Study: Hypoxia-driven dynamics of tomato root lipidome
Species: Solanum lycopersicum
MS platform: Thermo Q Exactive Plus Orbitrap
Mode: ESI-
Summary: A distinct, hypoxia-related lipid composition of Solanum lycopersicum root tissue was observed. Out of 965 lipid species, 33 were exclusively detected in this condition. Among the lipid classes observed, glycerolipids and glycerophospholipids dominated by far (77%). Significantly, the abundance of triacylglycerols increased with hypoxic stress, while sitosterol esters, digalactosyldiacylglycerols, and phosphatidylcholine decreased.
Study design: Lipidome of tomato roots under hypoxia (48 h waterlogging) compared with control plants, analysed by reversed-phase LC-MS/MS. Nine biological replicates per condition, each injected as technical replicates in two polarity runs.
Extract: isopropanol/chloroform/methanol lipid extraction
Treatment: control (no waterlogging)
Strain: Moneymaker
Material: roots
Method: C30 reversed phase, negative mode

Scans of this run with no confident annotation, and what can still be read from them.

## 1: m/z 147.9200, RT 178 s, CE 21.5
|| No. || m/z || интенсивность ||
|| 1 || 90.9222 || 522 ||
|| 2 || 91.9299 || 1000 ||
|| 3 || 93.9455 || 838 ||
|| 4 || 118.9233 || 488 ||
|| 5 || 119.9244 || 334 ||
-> Likely inorganic or metal-containing ion. Confidence 0.80.

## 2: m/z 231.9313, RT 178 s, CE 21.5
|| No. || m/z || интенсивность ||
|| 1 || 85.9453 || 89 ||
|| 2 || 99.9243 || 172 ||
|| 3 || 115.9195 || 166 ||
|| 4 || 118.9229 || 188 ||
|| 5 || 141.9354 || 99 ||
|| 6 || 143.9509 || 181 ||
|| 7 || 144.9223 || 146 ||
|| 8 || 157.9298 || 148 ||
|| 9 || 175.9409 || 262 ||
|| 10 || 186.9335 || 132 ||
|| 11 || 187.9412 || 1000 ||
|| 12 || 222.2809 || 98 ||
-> Likely inorganic or metal-containing ion. Confidence 0.80.

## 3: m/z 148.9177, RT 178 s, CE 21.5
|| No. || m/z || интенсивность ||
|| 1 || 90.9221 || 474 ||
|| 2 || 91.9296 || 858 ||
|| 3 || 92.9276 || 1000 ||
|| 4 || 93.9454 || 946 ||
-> Likely inorganic or metal-containing ion. Confidence 0.80.

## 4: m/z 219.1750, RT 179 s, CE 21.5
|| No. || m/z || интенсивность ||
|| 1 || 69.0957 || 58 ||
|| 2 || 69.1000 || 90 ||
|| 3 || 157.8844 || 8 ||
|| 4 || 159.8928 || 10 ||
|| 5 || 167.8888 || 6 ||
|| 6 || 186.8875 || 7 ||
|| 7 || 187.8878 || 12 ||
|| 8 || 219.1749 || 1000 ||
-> Likely inorganic or metal-containing ion. This scan alone may not settle the call. Confidence 0.78.

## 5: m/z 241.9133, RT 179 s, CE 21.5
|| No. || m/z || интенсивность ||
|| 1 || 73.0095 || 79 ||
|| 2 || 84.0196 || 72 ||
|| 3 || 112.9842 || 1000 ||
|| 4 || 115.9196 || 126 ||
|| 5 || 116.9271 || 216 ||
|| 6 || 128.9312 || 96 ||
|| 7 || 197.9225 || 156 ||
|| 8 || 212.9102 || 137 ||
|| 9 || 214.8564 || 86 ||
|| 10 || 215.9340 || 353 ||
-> Likely inorganic or metal-containing ion. Confidence 0.80.

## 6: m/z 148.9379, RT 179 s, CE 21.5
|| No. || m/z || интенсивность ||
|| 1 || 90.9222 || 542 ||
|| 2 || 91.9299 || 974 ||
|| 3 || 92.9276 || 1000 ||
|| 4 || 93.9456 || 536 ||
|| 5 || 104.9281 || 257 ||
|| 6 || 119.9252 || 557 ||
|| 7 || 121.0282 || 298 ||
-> Likely inorganic or metal-containing ion. Confidence 0.80. The spectrum may be mixed.

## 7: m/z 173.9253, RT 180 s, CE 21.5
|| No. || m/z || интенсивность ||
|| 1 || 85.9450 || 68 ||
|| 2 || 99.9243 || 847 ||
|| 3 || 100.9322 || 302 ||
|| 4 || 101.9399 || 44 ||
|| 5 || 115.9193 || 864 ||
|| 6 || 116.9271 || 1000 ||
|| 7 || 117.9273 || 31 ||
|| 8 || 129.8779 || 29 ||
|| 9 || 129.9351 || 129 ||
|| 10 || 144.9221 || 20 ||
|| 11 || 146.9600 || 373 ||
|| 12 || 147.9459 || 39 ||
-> Likely inorganic or metal-containing ion. Confidence 0.80.

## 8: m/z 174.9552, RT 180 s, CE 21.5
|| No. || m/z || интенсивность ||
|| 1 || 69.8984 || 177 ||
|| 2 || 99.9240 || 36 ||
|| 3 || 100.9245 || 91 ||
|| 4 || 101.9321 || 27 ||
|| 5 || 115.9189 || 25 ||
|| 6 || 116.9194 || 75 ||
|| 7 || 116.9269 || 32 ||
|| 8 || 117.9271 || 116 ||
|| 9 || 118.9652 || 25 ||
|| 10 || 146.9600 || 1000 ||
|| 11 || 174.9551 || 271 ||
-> Likely inorganic or metal-containing ion. Confidence 0.80.

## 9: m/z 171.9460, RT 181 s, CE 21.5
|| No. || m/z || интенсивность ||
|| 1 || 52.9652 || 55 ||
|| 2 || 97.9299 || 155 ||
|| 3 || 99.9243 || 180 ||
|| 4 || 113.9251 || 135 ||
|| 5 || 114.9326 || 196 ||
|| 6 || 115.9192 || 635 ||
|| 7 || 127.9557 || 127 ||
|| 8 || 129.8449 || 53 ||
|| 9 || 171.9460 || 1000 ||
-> Likely inorganic or metal-containing ion. Confidence 0.80.

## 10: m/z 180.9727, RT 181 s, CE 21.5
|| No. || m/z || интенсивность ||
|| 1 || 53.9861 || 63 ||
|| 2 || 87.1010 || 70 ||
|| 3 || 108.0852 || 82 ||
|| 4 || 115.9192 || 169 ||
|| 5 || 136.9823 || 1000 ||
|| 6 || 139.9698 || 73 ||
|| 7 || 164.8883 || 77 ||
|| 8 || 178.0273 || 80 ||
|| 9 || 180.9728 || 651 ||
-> Likely inorganic or metal-containing ion. Confidence 0.80.

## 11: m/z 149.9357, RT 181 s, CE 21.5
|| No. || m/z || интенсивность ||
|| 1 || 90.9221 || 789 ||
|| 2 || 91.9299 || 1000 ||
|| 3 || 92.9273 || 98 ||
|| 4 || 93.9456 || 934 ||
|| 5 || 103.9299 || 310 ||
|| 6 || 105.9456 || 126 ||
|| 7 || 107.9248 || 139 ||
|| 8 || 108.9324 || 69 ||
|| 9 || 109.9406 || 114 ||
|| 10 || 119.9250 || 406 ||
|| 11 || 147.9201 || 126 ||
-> Likely inorganic or metal-containing ion. Confidence 0.80.

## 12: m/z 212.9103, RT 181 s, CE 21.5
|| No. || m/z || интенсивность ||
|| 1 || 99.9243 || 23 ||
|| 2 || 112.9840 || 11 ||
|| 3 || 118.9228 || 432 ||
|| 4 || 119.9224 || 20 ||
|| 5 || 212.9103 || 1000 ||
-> Likely inorganic or metal-containing ion. Confidence 0.80.

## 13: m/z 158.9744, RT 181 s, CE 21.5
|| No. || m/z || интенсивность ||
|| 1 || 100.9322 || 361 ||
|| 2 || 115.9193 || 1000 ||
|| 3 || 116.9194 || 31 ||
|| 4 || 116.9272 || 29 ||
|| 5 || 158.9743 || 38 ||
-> Likely inorganic or metal-containing ion. Confidence 0.80.

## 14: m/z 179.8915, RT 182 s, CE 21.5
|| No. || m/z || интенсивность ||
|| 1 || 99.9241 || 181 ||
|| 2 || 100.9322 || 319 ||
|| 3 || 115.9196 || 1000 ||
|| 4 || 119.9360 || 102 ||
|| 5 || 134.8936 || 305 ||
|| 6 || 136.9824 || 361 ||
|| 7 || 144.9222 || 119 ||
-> Likely inorganic or metal-containing ion. Confidence 0.80.

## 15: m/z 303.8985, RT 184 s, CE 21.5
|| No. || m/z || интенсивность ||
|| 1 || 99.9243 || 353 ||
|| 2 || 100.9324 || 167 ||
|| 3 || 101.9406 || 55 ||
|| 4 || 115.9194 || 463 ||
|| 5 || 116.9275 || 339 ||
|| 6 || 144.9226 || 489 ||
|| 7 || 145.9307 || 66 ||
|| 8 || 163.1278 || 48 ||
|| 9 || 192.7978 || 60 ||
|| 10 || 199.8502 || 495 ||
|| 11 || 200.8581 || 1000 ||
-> Likely inorganic or metal-containing ion. Confidence 0.80.
